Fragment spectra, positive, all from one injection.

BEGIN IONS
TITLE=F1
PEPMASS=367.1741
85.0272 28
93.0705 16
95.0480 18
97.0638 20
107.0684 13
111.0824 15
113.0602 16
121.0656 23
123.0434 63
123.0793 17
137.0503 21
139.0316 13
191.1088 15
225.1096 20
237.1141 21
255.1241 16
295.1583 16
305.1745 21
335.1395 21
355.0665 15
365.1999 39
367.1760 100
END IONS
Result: Ion formula probably C19H27O7+. Another ion of the same compound would help confirm this. Retention time: 9.0 min.

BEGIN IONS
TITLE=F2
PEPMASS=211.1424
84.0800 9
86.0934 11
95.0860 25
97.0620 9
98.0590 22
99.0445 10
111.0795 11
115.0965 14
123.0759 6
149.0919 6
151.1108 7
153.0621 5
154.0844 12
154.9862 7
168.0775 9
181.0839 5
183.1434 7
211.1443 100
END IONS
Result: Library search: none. Formula: undetermined. Low-mass fragments fit 84.0800 C5H10N+. Possible markers: 84.0800 (lysine or pipecolate immonium). Retention time: 9.0 min.

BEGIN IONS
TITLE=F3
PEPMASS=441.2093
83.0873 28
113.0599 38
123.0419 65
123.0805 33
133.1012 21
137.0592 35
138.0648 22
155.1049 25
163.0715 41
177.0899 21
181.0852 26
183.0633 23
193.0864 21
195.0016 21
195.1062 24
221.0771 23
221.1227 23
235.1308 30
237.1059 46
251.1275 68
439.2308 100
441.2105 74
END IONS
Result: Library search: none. Formula: undetermined. Low-mass fragments fit 133.1012 C10H13+. Retention time: 9.0 min.

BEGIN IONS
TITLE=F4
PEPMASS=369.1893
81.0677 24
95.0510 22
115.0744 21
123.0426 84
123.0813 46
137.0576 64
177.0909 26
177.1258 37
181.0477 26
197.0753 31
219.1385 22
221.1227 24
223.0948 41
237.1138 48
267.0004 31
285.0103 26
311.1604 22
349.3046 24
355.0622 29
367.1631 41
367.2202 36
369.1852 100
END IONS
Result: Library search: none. Formula: undetermined. Low-mass fragments fit 123.0813 C8H11O+. Retention time: 9.1 min.

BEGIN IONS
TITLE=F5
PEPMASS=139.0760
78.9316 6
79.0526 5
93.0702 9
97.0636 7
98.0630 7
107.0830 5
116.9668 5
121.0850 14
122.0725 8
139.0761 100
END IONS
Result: C8H11O2+; most likely C8H10O2 as [M+H]+. No structure assigned. Retention time: 9.1 min.

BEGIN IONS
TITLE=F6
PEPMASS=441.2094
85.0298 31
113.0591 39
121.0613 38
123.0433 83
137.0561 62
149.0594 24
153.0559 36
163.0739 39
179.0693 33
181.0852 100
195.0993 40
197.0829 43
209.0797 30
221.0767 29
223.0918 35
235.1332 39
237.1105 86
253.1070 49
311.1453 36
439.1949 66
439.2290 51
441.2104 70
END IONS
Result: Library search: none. Formula: undetermined. Low-mass fragments fit 153.0559 C8H9O3+. Retention time: 9.1 min.

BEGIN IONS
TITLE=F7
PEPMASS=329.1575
83.0471 14 C3H8NaO+
85.0285 12 C4H5O2+
97.0635 10 C4H10NaO+
109.0658 9 C7H9O+
109.1020 10 C8H13+
111.0816 7 C7H11O+
113.0556 10
115.0765 10 C6H11O2+
123.0434 21 C7H7O2+
123.0804 12 C8H11O+
137.0577 34 C6H10NaO2+
139.0333 9
139.0715 9
149.1340 8
165.0888 7 C8H14NaO2+
183.0637 6 C7H12NaO4+
197.0793 31 C8H14NaO4+
251.1307 7
255.1197 26 C11H20NaO5+
313.1475 7
327.1498 24
329.1582 100 precursor
END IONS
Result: Ion formula probably C14H26NaO7+. Another ion of the same compound would help confirm this. Retention time: 9.1 min.

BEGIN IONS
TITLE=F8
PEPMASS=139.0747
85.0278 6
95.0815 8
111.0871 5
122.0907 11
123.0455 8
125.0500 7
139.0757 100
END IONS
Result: Ion formula probably C8H11O2+. A better scan would help confirm this. Retention time: 9.1 min.

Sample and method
Organism: Slackia isoflavoniconvertens
MS platform: maXis
Study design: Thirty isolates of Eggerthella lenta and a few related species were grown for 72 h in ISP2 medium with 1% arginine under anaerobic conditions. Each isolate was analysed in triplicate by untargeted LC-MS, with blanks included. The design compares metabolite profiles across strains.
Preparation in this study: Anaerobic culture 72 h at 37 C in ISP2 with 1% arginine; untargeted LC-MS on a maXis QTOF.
This injection: setting: anaerobic, 37 C; time: 72 h; method: maXis; medium: ISP2 with 1% arginine; strain: OB21GAM31
Project: UCSF E lenta cultures of 30 isolates
Keywords: culture
Repository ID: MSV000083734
